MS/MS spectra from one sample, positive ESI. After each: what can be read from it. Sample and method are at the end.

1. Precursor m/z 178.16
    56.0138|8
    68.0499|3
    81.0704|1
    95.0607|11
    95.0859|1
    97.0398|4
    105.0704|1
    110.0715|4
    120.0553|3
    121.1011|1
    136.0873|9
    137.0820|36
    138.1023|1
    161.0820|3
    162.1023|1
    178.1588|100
By mass alone: 68.0499 C4H6N+. Elutes at 10.5 min.

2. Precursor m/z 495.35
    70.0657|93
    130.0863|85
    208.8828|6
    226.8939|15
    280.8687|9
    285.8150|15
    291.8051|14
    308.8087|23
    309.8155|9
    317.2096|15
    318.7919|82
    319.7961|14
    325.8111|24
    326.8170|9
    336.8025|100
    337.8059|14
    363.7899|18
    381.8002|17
By mass alone: 130.0863 C6H12NO2+, 70.0657 C4H8N+. Often a marker: 70.0657 (proline immonium); isomers are possible. Elutes at 10.5 min.

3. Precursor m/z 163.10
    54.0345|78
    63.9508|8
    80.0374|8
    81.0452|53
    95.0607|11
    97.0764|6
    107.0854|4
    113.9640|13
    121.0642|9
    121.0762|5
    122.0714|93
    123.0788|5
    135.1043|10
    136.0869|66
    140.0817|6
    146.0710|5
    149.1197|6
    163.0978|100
By mass alone: 121.0762 C7H9N2+, 95.0607 C5H7N2+, 81.0452 C4H5N2+, 54.0345 C3H4N+. Elutes at 10.5 min.

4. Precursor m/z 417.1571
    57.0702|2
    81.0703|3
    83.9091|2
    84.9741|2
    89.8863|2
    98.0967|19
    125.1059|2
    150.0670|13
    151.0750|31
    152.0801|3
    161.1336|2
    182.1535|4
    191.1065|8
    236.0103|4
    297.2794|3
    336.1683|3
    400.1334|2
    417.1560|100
By mass alone: 98.0967 C6H12N+, 81.0703 C6H9+, 57.0702 C4H9+. Elutes at 10.5 min.

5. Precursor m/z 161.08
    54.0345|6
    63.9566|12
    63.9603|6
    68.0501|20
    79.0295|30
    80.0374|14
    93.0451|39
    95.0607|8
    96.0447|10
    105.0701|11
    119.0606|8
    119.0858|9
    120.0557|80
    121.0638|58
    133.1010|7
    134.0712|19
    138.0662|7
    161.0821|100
By mass alone: 96.0447 C5H6NO+, 95.0607 C5H7N2+, 93.0451 C5H5N2+, 79.0295 C4H3N2+, 68.0501 C4H6N+. Elutes at 10.5 min.

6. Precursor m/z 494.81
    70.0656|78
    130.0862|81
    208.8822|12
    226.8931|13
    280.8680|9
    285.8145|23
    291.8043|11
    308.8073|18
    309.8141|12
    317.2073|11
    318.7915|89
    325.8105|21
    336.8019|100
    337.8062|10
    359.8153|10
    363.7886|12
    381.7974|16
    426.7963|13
Reads as inorganic or metal-containing ion. Elutes at 10.5 min.

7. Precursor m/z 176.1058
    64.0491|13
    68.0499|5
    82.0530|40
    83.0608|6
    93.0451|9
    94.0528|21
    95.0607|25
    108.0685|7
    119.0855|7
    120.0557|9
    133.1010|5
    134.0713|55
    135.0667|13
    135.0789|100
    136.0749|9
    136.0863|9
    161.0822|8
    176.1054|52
By mass alone: 135.0667 C6H7N4+, 134.0713 C7H8N3+, 120.0557 C6H6N3+, 119.0855 C9H11+, 68.0499 C4H6N+. Elutes at 10.5 min.

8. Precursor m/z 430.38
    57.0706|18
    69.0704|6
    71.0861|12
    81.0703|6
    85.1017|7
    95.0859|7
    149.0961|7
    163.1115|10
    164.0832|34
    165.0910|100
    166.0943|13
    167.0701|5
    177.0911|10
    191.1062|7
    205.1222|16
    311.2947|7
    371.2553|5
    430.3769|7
By mass alone: 95.0859 C7H11+, 85.1017 C6H13+, 81.0703 C6H9+, 71.0861 C5H11+, 57.0706 C4H9+. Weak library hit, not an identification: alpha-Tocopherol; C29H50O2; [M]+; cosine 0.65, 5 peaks. Elutes at 10.5 min.

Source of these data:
Organism or sample type: Euphorbiaceae
Instrument: Q-Exactive Plus
Preparation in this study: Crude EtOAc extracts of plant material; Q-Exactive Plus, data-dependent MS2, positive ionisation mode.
Extract: ethyl acetate
Material: plant crude extract
Method: Q-Exactive Plus, ddMS2, positive mode
Setting: New Caledonia
Data set: New Caledonian Euphorbiaceae part1
MassIVE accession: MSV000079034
